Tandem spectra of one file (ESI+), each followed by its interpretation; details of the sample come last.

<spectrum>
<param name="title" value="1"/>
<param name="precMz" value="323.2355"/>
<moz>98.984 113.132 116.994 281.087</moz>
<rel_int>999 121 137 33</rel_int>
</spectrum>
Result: Tentatively Bis(2-ethylhexyl) phosphate, CCCCC(CC)COP(=O)(O)OCC(CC)CCCC (C16H35O4P, [M+H]+). Likely class: Organic phosphoric acids and derivatives. Estimated probability 0.62. RT = 467 s.
Assigned peaks: 98.984: H4O4P+ | 113.132: C8H17+
Ranked candidates for C16H35O4P [M+H]+: 0.62 Bis(2-ethylhexyl) phosphate, CCCCC(CC)COP(=O)(O)OCC(CC)CCCC | 0.38 not listed

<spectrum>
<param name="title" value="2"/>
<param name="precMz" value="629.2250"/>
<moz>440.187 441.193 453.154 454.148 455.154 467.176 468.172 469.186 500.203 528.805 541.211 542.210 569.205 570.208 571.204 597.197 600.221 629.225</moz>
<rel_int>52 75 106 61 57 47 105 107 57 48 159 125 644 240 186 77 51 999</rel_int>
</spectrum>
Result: Neutral losses: CH4O to 597.197, C2H4O2 to 569.205. RT = 432 s

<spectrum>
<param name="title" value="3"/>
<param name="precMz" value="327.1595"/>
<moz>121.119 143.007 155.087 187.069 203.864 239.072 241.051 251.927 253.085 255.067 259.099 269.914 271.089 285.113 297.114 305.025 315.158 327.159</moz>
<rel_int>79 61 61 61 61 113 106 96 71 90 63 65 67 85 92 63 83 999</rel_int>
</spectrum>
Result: Best ion formula, uncertain: C20H23O4+. RT = 451 s

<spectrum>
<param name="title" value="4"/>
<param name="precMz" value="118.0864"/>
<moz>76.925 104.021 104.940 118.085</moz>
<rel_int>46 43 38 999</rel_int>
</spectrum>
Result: Best ion formula, uncertain: C5H12NO2+. RT = 540 s

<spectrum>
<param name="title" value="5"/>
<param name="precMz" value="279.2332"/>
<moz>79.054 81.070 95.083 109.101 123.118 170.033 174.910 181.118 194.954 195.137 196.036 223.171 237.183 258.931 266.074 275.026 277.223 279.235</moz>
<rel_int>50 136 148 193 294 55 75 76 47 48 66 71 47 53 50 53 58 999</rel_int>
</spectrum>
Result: Neutral losses: C4H8 to 223.171. Low-mass fragments fit 123.118 C9H15+, 81.070 C6H9+. RT = 538 s

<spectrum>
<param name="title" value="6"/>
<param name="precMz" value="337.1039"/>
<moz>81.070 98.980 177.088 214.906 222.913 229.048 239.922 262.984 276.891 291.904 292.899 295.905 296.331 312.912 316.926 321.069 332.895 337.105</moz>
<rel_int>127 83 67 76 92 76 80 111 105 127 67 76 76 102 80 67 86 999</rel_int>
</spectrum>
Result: Best ion formula, uncertain: C18H18NaO5+. Another ion of the same compound would help confirm this. RT = 470 s

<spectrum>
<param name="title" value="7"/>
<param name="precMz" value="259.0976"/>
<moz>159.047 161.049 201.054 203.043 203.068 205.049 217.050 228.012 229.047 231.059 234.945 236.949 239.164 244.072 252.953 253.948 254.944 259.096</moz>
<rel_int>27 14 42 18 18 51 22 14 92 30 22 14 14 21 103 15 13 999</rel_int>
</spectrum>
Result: Best ion formula, uncertain: C15H15O4+. RT = 435 s

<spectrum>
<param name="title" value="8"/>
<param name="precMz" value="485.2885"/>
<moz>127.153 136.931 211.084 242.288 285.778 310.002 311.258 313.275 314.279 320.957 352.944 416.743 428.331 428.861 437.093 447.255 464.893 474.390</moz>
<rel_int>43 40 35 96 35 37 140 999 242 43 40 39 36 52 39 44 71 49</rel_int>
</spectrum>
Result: Probably LPG 16:0, C22H45O9P, as [M+H]+. Estimated probability 0.75. RT = 442 s.
Assigned peaks: 311.258: C19H35O3+ | 313.275: C19H37O3+

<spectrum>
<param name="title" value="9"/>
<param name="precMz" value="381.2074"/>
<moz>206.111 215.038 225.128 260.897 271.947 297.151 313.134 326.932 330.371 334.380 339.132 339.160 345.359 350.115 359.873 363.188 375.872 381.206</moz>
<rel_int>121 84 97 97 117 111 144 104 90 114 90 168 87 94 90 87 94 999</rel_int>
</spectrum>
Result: Best ion formula, uncertain: C24H29O4+. A better scan would help confirm this. RT = 532 s

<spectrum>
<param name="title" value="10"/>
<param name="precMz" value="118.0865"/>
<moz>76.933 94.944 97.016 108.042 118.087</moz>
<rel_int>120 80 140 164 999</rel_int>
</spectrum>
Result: Composition C5H12NO2+; not identified further. RT = 472 s

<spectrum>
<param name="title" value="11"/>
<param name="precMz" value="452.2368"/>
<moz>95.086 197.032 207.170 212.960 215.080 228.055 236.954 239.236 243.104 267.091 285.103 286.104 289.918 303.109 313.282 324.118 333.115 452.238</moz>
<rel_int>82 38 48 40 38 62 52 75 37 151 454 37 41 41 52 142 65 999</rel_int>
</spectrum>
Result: Low-mass fragments fit 95.086 C7H11+. RT = 491 s

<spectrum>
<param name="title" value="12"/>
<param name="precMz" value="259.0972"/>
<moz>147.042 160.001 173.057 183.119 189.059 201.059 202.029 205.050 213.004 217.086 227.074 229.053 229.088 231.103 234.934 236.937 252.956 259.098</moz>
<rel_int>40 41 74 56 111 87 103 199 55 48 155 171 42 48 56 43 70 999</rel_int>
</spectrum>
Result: Best ion formula, uncertain: C15H15O4+. RT = 502 s

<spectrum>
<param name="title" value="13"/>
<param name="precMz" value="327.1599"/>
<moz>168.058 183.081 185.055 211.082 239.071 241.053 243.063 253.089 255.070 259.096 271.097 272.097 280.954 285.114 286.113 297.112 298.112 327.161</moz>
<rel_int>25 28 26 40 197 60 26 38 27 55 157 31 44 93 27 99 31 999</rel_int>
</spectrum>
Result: Best ion formula, uncertain: C20H23O4+. Estimated probability 0.87. RT = 481 s.
Assigned peaks: 183.081: C13H11O+ | 239.071: C15H11O3+ | 259.096: C15H15O4+ | 271.097: C16H15O4+ | 285.114: C17H17O4+ | 297.112: C18H17O4+ | 327.161: C20H23O4+ (precursor)
Ranked candidates for C20H22O4 [M+H]+: 0.24 Dentatin, C=CC(C)(C)c1c2c(c(OC)c3ccc(=O)oc13)C=CC(C)(C)O2 | 0.08 COc1cc(C=Cc2cc(O)c(CC=C(C)C)c(O)c2)ccc1O | 0.06 C=CCc1cc(OC)c(O)c(-c2cc(CC=C)c(O)c(OC)c2)c1 | 0.62 not listed

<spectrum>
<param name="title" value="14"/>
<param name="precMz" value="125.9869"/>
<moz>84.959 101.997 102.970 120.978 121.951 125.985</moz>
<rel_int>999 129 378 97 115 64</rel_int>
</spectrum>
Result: Probably not a sample metabolite as such: calcium adduct ion, CaC3H4NO2+. A better scan would help confirm this. Estimated probability 0.87. RT = 495 s

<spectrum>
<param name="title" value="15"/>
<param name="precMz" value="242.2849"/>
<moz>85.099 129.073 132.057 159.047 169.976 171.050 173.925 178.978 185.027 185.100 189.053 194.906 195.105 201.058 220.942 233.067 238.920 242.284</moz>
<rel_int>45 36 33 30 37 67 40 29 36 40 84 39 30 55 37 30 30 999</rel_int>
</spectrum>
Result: Best ion formula, uncertain: C16H36N+. A better scan would help confirm this. RT = 439 s

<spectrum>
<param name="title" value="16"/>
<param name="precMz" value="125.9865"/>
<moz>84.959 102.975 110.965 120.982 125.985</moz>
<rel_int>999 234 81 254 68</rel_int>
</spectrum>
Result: Probably not a sample metabolite as such: calcium adduct ion, CaC3H4NO2+. Estimated probability 0.65. RT = 527 s

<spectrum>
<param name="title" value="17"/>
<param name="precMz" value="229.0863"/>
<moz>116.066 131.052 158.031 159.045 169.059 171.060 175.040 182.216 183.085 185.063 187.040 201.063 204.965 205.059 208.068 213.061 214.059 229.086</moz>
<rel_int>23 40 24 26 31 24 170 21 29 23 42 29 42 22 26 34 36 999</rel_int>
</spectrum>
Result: Composition C14H13O3+; not identified further. RT = 524 s

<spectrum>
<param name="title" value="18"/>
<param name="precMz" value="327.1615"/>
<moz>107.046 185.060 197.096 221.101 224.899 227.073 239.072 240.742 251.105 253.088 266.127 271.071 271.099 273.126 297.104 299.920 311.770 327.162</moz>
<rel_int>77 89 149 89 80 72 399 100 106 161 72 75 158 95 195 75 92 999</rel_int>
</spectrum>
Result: Best ion formula, uncertain: C20H23O4+. A better scan would help confirm this. RT = 515 s

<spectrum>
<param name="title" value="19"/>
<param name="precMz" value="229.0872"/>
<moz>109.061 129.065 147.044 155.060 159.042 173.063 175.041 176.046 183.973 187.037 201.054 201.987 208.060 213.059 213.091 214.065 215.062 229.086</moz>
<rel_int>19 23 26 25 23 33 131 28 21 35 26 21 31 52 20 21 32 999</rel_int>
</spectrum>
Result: Best ion formula, uncertain: C14H13O3+. RT = 492 s

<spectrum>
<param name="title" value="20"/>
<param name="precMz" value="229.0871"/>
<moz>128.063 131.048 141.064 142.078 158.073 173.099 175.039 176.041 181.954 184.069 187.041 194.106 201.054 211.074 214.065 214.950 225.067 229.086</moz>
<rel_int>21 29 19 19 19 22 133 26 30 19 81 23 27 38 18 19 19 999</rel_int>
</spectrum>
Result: Best ion formula, uncertain: C14H13O3+. RT = 448 s

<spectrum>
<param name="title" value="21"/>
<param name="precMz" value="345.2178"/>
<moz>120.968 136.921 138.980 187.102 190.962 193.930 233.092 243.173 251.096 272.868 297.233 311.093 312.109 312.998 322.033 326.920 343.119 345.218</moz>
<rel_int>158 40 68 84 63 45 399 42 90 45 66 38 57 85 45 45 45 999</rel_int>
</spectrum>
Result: Best ion formula, uncertain: C16H35NaO4P+. A better scan would help confirm this. RT = 465 s

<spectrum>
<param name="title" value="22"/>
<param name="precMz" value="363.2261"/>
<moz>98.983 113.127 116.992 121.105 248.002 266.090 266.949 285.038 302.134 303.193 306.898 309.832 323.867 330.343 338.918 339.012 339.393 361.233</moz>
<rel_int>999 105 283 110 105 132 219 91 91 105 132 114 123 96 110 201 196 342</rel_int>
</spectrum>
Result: Best ion formula, uncertain: C16H37NaO5P+. Another ion of the same compound would help confirm this. Some main peaks are unassigned, so the spectrum may be mixed. RT = 467 s

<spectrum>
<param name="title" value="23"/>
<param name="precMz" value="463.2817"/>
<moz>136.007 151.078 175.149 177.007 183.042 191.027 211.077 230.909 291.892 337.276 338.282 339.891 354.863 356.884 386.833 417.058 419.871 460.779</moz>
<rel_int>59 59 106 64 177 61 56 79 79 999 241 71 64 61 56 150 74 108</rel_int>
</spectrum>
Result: [M+H]+ of C23H43O7P; probably CCCCCC=CCC=CCCCCCCCC(=O)OCC(O)COP(=O)(O)OCC or a near isomer. Likely class: Glycerophospholipids. Estimated probability 0.72. RT = 484 s.
Assigned peaks: 175.149: C13H19+ | 183.042: C5H12O5P+ | 337.276: C21H37O3+
Ranked candidates for C23H43O7P [M+H]+: 0.72 CCCCCC=CCC=CCCCCCCCC(=O)OCC(O)COP(=O)(O)OCC | 0.28 not listed

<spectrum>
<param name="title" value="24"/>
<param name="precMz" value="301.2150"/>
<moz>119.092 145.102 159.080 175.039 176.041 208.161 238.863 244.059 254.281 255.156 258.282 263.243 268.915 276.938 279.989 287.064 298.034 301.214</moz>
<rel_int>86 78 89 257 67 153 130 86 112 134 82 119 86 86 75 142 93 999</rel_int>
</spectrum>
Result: Composition C18H30NaO2+; not identified further. Another ion of the same compound would help confirm this. RT = 538 s

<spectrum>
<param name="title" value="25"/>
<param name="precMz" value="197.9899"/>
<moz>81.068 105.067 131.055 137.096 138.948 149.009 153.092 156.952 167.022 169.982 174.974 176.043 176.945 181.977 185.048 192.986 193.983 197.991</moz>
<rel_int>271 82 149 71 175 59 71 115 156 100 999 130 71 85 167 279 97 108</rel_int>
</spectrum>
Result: Likely inorganic or metal-containing ion. A better scan would help confirm this. Estimated probability 0.78. RT = 532 s

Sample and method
Species: Citrus sinensis
Mass spectrometer: maXis 4G
Preparation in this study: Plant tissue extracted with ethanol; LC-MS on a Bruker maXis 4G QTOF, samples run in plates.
Strain: Hamlin
Genotype: rootstock: Swingle
Material: Leaf
Hlb disease rating: 3
Dataset: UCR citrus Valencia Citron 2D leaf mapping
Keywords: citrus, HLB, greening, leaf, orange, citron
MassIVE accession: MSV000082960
